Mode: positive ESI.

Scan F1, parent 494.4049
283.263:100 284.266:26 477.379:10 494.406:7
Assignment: Ion formula C26H56NO7+; adduct and structure open. Much of the strong signal is not assigned to this ion. It comes off at 457 s.

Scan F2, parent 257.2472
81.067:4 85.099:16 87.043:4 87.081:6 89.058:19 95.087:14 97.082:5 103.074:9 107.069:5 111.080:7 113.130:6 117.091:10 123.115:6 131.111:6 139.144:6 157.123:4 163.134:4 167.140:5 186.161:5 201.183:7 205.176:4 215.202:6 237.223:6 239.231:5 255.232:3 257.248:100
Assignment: Ion formula C16H33O2+; adduct and structure open. This scan alone may not settle the call. It comes off at 457 s.

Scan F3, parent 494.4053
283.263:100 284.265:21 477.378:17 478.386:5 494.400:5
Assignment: Ion formula C26H56NO7+; adduct and structure open. Much of the strong signal is not assigned to this ion. It comes off at 459 s.

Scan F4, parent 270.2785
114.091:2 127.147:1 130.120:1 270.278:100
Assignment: C17H36NO+; most likely C17H35NO as [M+H]+. No structure assigned. It comes off at 460 s.
Chance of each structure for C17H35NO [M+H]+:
Capsi-amide, CC(=O)NCCCCCCCCCCCCC(C)C (0.16)
N-decylheptanamide, CCCCCCCCCCNC(=O)CCCCCC (0.06)
N-dodecylpentanamide, CCCCCCCCCCCCNC(=O)CCCC (0.04)
none of these (0.74)
Annotated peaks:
114.091 C6H12NO+
127.147 C9H19+
270.278 C17H36NO+ (precursor)

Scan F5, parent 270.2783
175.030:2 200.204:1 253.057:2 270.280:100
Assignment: Best ion formula, uncertain: C17H36NO+. It comes off at 461 s.

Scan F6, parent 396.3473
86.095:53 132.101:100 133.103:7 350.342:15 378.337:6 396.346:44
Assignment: Probably FA 18:1 amide of leucine, C24H45NO3, as [M+H]+. This scan alone may not settle the call. It comes off at 461 s.
Annotated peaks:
132.101 C6H14NO2+
350.342 C23H44NO+
378.337 C24H44NO2+
396.346 C24H46NO3+ (precursor)

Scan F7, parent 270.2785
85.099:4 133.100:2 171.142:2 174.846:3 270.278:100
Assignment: Best ion formula, uncertain: C17H36NO+. It comes off at 462 s.

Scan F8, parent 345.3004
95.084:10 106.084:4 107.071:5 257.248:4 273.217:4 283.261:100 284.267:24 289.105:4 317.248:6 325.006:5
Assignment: Best ion formula, uncertain: C20H41O4+. This scan alone may not settle the call. It comes off at 463 s.
Chance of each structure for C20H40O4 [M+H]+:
2-(2-hydroxyethoxy)ethyl hexadecanoate, CCCCCCCCCCCCCCCC(=O)OCCOCCO (0.37)
14-(1-hydroxyethoxy)-3,3,14-trimethylpentadecanoic acid, CC(O)OC(C)(C)CCCCCCCCCCC(C)(C)CC(=O)O (0.14)
none of these (0.49)
Annotated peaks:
107.071 C4H11O3+
257.248 C16H33O2+
283.261 C18H35O2+

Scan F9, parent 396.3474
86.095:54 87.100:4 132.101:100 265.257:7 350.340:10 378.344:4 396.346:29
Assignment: C24H46NO3+; most likely C24H45NO3 as [M+H]+. No structure assigned. Class: Carboxylic acids and derivatives. It comes off at 463 s.
Annotated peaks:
86.095 C5H12N+
132.101 C6H14NO2+
350.340 C23H44NO+
396.346 C24H46NO3+ (precursor)

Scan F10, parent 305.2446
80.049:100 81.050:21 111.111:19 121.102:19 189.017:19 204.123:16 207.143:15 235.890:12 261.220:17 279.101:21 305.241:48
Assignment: Ion formula C18H34NaO2+; adduct and structure open. Another ion of the same compound would help confirm this. It comes off at 465 s.

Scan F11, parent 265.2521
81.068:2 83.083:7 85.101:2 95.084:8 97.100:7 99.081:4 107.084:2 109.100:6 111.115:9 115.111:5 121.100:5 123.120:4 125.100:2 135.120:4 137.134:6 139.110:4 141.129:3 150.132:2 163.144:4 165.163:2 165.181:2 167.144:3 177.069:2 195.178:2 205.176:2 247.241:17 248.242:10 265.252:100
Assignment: Ion formula C18H33O+; adduct and structure open. This scan alone may not settle the call. It comes off at 466 s.

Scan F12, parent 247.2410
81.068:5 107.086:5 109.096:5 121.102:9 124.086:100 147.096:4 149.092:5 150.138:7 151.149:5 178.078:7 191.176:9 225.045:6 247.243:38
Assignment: Best ion formula, uncertain: C18H31+. This scan alone may not settle the call. Much of the strong signal is not assigned to this ion. It comes off at 466 s.

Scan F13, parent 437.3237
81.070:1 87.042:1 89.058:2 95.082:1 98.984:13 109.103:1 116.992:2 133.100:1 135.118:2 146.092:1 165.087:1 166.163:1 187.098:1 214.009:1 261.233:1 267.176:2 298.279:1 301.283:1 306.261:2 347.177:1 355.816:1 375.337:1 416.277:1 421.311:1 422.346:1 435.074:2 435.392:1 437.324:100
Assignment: Best ion formula, uncertain: C24H46NaO5+. Another ion of the same compound would help confirm this. It comes off at 467 s.
Annotated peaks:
81.070 C6H9+
133.100 C10H13+
165.087 C8H14NaO2+
437.324 C24H46NaO5+ (precursor)

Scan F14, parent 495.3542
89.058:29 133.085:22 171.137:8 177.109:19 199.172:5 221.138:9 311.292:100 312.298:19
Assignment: Best ion formula, uncertain: C24H52N2O6P+. This scan alone may not settle the call. It comes off at 476 s.
Annotated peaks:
171.137 C10H19O2+
311.292 C20H39O2+

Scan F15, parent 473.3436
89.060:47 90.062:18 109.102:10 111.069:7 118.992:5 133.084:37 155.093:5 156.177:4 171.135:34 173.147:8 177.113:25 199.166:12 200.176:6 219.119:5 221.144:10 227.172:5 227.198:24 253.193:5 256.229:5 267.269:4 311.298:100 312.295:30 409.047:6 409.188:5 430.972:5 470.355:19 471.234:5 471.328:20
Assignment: Best ion formula, uncertain: C26H49O7+. This scan alone may not settle the call. It comes off at 476 s.

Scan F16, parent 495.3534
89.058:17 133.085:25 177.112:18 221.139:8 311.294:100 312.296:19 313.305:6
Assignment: Best ion formula, uncertain: C24H52N2O6P+. This scan alone may not settle the call. It comes off at 476 s.
Annotated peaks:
311.294 C20H39O2+

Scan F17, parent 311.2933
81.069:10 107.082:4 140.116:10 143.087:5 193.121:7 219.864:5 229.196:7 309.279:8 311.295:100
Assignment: Ion formula C20H39O2+; adduct and structure open. This scan alone may not settle the call. It comes off at 477 s.

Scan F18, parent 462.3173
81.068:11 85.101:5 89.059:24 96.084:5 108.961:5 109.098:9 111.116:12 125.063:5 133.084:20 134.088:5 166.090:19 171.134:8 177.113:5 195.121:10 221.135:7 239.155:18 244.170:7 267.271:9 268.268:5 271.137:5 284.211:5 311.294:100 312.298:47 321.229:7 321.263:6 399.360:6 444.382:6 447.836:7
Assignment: Low-mass fragments fit 111.116 C8H15+, 89.059 C4H9O2+, 85.101 C6H13+. Possible markers: 89.059 (polyethylene glycol unit). It comes off at 479 s.

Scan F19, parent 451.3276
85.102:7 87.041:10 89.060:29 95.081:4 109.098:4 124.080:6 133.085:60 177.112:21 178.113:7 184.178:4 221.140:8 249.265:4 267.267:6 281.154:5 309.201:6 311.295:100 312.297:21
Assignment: Ranked ion formulas (unconfirmed): C23H47O8+ 0.38. Low-mass fragments fit 89.060 C4H9O2+, 85.102 C6H13+. Possible markers: 89.060 (polyethylene glycol unit). It comes off at 480 s.

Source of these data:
Species: Homo sapiens
Instrument: maXis
Study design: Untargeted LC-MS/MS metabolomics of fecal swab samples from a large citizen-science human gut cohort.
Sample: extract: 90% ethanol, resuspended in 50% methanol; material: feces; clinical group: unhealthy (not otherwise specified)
Title: AmericanGut3K dataset
